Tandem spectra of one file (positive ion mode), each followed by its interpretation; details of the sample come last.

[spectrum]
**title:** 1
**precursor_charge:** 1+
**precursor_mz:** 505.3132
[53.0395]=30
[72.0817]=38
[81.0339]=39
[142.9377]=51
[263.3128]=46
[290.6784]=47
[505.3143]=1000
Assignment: Ion formula probably C27H46NaO7+. This scan alone may not settle the call. RT = 3.7 min

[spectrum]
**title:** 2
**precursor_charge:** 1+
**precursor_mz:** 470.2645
[55.0550]=60 [C4H7+]
[72.9592]=12
[81.0704]=18
[83.0861]=141 [C6H11+]
[98.1344]=16
[108.0814]=17
[124.0759]=40 [C7H10NO+]
[126.0915]=123 [C7H12NO+]
[152.0707]=28
[153.0235]=16
[166.0863]=264 [C9H12NO2+]
[178.0861]=61 [C10H12NO2+]
[180.1018]=111 [C10H14NO2+]
[201.1480]=14
[204.2541]=14
[285.1596]=83 [C17H21N2O2+ loss of C9H15NO3]
[301.1538]=33
[303.1695]=36
[333.1480]=18
[344.1722]=36
[345.1459]=52 [C18H21N2O5+ loss of C8H15N]
[345.1809]=1000 [C19H25N2O4+ loss of C7H11NO]
[346.1830]=99
[470.2654]=708 [C26H36N3O5+ (precursor)]
Assignment: Ion formula probably C26H36N3O5+. Possibly formed in the source. RT = 3.6 min

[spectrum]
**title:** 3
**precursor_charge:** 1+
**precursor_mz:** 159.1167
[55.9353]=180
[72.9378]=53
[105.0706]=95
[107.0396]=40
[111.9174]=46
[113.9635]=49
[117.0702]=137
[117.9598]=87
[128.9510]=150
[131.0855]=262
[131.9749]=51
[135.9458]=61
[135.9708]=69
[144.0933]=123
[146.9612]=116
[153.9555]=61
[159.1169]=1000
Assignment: Ion formula C12H15+; adduct and structure open. This scan alone may not settle the call. RT = 3.8 min

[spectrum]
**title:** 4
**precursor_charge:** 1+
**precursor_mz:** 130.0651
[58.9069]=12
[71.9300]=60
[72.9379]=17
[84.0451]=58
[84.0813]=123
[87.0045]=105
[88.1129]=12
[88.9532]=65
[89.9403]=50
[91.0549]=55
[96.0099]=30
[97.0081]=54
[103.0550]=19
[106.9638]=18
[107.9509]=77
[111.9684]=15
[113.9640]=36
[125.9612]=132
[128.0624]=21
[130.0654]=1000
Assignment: Ion formula probably C9H8N+. RT = 3.7 min

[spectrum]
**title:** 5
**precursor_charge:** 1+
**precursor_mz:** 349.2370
[81.0706]=131 [C6H9+]
[91.0546]=48 [C7H7+]
[93.0703]=87 [C7H9+]
[95.0861]=127 [C7H11+]
[105.0703]=135 [C8H9+]
[107.0859]=147 [C8H11+]
[109.1016]=54 [C8H13+]
[119.0858]=105 [C9H11+]
[121.1015]=106 [C9H13+]
[131.0857]=101 [C10H11+]
[133.1014]=132 [C10H13+]
[135.1169]=73 [C10H15+]
[143.0855]=69 [C11H11+]
[145.1014]=124 [C11H13+]
[147.1170]=155 [C11H15+]
[149.0965]=54 [C10H13O+]
[157.1015]=89 [C12H13+ loss of C9H20O4]
[159.1168]=128 [C12H15+ loss of C9H18O4]
[161.1327]=59 [C12H17+ loss of C9H16O4]
[163.1120]=81 [C11H15O+ loss of C10H18O3]
[169.1014]=44 [C13H13+ loss of C8H20O4]
[171.1169]=69 [C13H15+ loss of C8H18O4]
[173.1328]=72 [C13H17+ loss of C8H16O4]
[175.1118]=89 [C12H15O+ loss of C9H18O3]
[183.1169]=63 [C14H15+ loss of C7H18O4]
[185.1325]=68 [C14H17+ loss of C7H16O4]
[193.1223]=50 [C12H17O2+ loss of C9H16O2]
[195.1169]=47
[197.1322]=49
[211.1489]=47
[253.1944]=52
[277.1953]=83 [C21H25+ loss of H8O4]
[295.2058]=179 [C21H27O+ loss of 3 H2O]
[313.2162]=210 [C21H29O2+ loss of 2 H2O]
[331.2274]=190 [C21H31O3+ loss of H2O]
[349.2376]=1000 [C21H33O4+ (precursor)]
Assignment: [M+H]+ of C21H32O4; a weak lead is Alfadolone, CC12CC(=O)C3C(CCC4CC(O)CCC43C)C1CCC2C(=O)CO or something close to it. RT = 3.6 min.
Chance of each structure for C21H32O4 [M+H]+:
  Alfadolone, CC12CC(=O)C3C(CCC4CC(O)CCC43C)C1CCC2C(=O)CO, p=29%
  CC(=O)C1(O)CCC2C3CCC4CC(O)CCC4(C)C3C(=O)CC21C, p=20%
  CC(=O)C1CCC2C3CCC4CC(O)C(O)CC4(C)C3C(=O)CC12C, p=7%
  other, p=44%

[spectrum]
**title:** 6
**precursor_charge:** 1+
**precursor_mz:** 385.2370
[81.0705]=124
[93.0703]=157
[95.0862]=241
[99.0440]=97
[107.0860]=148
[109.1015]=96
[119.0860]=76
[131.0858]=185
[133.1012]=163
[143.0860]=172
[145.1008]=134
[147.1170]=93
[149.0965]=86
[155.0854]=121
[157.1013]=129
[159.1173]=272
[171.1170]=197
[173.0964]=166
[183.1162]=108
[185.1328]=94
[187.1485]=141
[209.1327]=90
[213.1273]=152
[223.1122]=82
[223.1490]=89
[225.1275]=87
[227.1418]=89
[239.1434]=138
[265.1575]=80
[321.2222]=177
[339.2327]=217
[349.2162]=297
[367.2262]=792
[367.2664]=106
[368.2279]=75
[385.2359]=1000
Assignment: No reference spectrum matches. Formula: undetermined. Neutral losses: 2 H2O to 349.2162, CH2O2 to 339.2327, CH2O2 + H2O to 321.2222. By mass alone: 171.1170 C13H15+, 159.1173 C12H15+, 157.1013 C12H13+, 155.0854 C12H11+, 149.0965 C10H13O+, 147.1170 C11H15+, 143.0860 C11H11+, 133.1012 C10H13+, 131.0858 C10H11+, 119.0860 C9H11+, 109.1015 C8H13+, 107.0860 C8H11+, 99.0440 C5H7O2+, 95.0862 C7H11+, 93.0703 C7H9+, 81.0705 C6H9+. RT = 3.9 min

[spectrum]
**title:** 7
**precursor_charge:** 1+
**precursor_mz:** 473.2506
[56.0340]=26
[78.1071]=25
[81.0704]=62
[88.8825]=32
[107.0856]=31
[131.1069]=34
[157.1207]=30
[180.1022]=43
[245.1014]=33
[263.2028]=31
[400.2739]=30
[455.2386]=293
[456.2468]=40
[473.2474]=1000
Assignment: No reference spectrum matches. Formula candidates: C22H37N2O9+, score 0.12. By mass alone: 131.1069 C7H15O2+, 107.0856 C8H11+, 81.0704 C6H9+. RT = 3.7 min

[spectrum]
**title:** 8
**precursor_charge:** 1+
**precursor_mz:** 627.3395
[50.9602]=39
[83.0859]=66 [C6H11+]
[178.8081]=50
[180.1012]=102 [C8H12N4O+•]
[182.1848]=49
[299.1388]=74 [C17H19N2O3+]
[319.1645]=60
[343.1629]=57 [C14H23N4O6+]
[359.1608]=152 [C19H23N2O5+]
[377.1709]=1000 [C19H25N2O6+]
[378.1714]=102
[400.3211]=49 [C26H42NO2+]
[466.2345]=130 [C26H32N3O5+ loss of C7H15NO3]
[484.2439]=155 [C26H34N3O6+ loss of C7H13NO2]
[502.2533]=255
Assignment: Ion formula probably C33H47N4O8+. RT = 3.7 min

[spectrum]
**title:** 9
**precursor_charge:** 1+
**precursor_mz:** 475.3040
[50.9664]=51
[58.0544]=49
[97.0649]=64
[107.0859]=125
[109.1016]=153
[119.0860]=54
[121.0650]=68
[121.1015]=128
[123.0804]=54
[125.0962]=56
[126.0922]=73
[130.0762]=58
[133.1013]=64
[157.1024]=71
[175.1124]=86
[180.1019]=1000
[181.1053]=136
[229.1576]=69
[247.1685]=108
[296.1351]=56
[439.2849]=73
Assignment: Ion formula probably C28H43O6+. This scan alone may not settle the call. RT = 3.9 min

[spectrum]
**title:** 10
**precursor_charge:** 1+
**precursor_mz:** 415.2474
[55.0551]=106 [C4H7+]
[81.0705]=197 [C6H9+]
[85.0655]=113 [C5H9O+]
[93.0706]=146 [C7H9+]
[95.0861]=144 [C7H11+]
[99.0806]=82 [C6H11O+]
[101.0604]=71 [C5H9O2+]
[105.0702]=153 [C8H9+]
[107.0859]=121 [C8H11+]
[109.1015]=95 [C8H13+]
[119.0861]=206 [C9H11+]
[121.1018]=105 [C9H13+]
[123.0806]=114 [C8H11O+]
[133.1014]=85 [C10H13+]
[135.0805]=113 [C9H11O+]
[145.1014]=128 [C11H13+]
[147.1170]=84 [C11H15+]
[157.1015]=87 [C12H13+]
[159.1162]=93 [C12H15+]
[161.1336]=74 [C12H17+]
[173.0968]=93 [C12H13O+]
[197.1335]=96 [C15H17+]
[199.1472]=75
[209.1329]=91 [C16H17+]
[211.1469]=100
[223.1120]=76 [C16H15O+ loss of C9H20O4]
[227.1426]=123 [C16H19O+ loss of C9H16O4]
[247.1700]=117 [C16H23O2+ loss of C9H12O3]
[255.1378]=147 [C17H19O2+ loss of C8H16O3]
[273.1482]=310 [C17H21O3+ loss of C8H14O2]
[369.2432]=125 [C24H33O3+ loss of CH2O2]
[379.2273]=197 [C25H31O3+ loss of 2 H2O]
[397.2340]=429
[397.3120]=100
[398.2372]=84
[415.2470]=1000 [C25H35O5+ (precursor)]
Assignment: Ion formula C25H35O5+; adduct and structure open. RT = 3.7 min

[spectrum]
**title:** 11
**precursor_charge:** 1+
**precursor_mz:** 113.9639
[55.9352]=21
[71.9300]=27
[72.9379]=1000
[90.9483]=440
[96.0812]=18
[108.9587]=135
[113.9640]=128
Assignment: Reads as iron adduct ion (FeC2H4NO+). RT = 3.6 min

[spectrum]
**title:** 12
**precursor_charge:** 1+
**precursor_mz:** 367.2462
[93.0702]=184 [C7H9+]
[95.0862]=258 [C7H11+]
[105.0702]=186 [C8H9+]
[117.9904]=138
[121.1012]=171 [C9H13+]
[147.1170]=345 [C11H15+]
[157.1012]=306 [C12H13+]
[171.1187]=159
[173.1328]=209 [C13H17+ loss of C8H18O5]
[183.1170]=221 [C14H15+ loss of C7H20O5]
[185.1331]=149 [C14H17+ loss of C7H18O5]
[195.1175]=153 [C15H15+ loss of C6H20O5]
[249.1643]=206 [C19H21+ loss of C2H14O5]
[289.1949]=185
[313.2182]=223
[331.2292]=1000
[349.2126]=192
[349.2389]=210 [C21H33O4+ loss of H2O]
Assignment: Ion formula probably C21H35O5+. This scan alone may not settle the call. RT = 3.5 min.
Chance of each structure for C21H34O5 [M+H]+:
  Cortolone, CC12CCC(O)CC1CCC1C2C(=O)CC2(C)C1CCC2(O)C(O)CO, p=23%
  other, p=77%

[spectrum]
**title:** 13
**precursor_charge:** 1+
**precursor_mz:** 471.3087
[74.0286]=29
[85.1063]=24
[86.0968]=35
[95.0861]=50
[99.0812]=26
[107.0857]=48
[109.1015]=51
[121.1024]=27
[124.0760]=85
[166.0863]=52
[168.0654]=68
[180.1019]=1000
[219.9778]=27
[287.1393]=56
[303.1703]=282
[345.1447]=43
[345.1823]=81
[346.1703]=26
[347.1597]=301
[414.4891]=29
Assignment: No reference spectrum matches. Formula: undetermined. By mass alone: 124.0760 C7H10NO+, 109.1015 C8H13+, 95.0861 C7H11+. RT = 3.7 min

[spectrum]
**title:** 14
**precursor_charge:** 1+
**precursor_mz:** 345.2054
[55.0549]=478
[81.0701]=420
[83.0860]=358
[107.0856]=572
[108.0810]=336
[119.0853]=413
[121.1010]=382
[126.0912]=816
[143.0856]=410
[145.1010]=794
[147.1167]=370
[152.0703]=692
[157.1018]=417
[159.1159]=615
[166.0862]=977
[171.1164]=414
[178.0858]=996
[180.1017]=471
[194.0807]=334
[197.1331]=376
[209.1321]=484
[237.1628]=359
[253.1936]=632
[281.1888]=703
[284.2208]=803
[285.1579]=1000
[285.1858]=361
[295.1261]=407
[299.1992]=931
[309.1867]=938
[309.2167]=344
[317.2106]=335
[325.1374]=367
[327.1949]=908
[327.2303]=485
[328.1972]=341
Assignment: Ion formula C21H29O4+; adduct and structure open. This scan alone may not settle the call. RT = 3.9 min

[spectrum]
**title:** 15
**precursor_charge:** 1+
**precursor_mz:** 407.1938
[95.0863]=31 [C7H11+]
[133.1016]=32 [C10H13+]
[161.0679]=29 [C7H10N2NaO+]
[407.1943]=1000 [C22H28N2NaO4+ (precursor)]
Assignment: Ion formula probably C22H28N2NaO4+. RT = 3.5 min.
Chance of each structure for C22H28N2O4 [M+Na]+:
  COc1ccc(CCNC(=O)C(=O)NCc2ccc(C(C)C)cc2)cc1OC, p=10%
  other, p=90%

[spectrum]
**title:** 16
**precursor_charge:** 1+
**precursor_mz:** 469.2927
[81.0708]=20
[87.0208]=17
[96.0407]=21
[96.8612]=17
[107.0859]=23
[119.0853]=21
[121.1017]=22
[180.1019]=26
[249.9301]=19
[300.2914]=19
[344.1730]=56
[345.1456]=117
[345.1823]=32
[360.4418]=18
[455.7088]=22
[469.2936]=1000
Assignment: Ion formula C27H42NaO5+; adduct and structure open. This ion alone may not settle the call. RT = 3.8 min

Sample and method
Organism: Rattus norvegicus
Mass spectrometer: Q Exactive
Sleep: sleep deprivation
Treatment: control diet
Material: feces
Extract: methanol-water methanol-water (1:1)
Method: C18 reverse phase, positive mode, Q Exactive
Latitude and longitude as deposited: 42.06 N, 87.67 W
Strain: Sprague Dawley
Time: time point 4
Title: ONR Primary - Stool and Plasma
Tags: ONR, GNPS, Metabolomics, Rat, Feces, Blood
